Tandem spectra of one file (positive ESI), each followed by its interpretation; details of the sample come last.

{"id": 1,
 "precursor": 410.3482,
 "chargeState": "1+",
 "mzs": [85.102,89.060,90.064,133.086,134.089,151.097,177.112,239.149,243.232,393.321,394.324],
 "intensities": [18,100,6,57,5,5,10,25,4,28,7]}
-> Tentatively 2-[2-[2-[2-(2-undecoxyethoxy)ethoxy]ethoxy]ethoxy]ethanol, CCCCCCCCCCCOCCOCCOCCOCCOCCO or a related isomer (C21H44O6, [M+NH4]+). Class: Organooxygen compounds. tR 392 s.
Ranked candidates for C21H44O6 [M+NH4]+: 2-[2-[2-[2-(2-undecoxyethoxy)ethoxy]ethoxy]ethoxy]ethanol, CCCCCCCCCCCOCCOCCOCCOCCOCCO: 0.66; CC(C)CCCCCCCCOCCOCCOCCOCCOCCO: 0.05; not listed: 0.29
Annotated peaks: m/z 393.321 C21H45O6+ loss of NH3; m/z 239.149 C10H23O6+ loss of C11H25N; m/z 151.097 C6H15O4+; m/z 85.102 C6H13+

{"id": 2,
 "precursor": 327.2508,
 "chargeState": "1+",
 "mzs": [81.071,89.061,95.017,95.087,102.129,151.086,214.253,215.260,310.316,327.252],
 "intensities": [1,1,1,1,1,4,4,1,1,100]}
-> Composition C17H36NaO4+; not identified further. Another ion of the same compound would help confirm this. tR 393 s.

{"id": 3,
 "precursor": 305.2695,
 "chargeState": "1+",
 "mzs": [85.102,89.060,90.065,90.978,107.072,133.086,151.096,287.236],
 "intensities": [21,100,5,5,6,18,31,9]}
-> [M+H]+ of C17H36O4; probably 2-[2-(2-undecoxyethoxy)ethoxy]ethanol, CCCCCCCCCCCOCCOCCOCCO or a near isomer. tR 393 s.
Ranked candidates for C17H36O4 [M+H]+: 2-[2-(2-undecoxyethoxy)ethoxy]ethanol, CCCCCCCCCCCOCCOCCOCCO: 0.70; 2-[2-[2-(8-methyldecoxy)ethoxy]ethoxy]ethanol, CCC(C)CCCCCCCOCCOCCOCCO: 0.03; not listed: 0.27
Annotated peaks: m/z 151.096 C6H15O4+ loss of C11H22; m/z 107.072 C4H11O3+ loss of C13H26O; m/z 85.102 C6H13+

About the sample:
Source: Homo sapiens
Acquired on: Q Exactive
Preparation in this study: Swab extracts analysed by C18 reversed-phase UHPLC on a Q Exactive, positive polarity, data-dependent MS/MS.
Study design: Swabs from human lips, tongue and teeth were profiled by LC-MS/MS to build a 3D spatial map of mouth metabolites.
Material: mouth swab
Method: C18 RP-UHPLC, Q Exactive, positive mode
Project: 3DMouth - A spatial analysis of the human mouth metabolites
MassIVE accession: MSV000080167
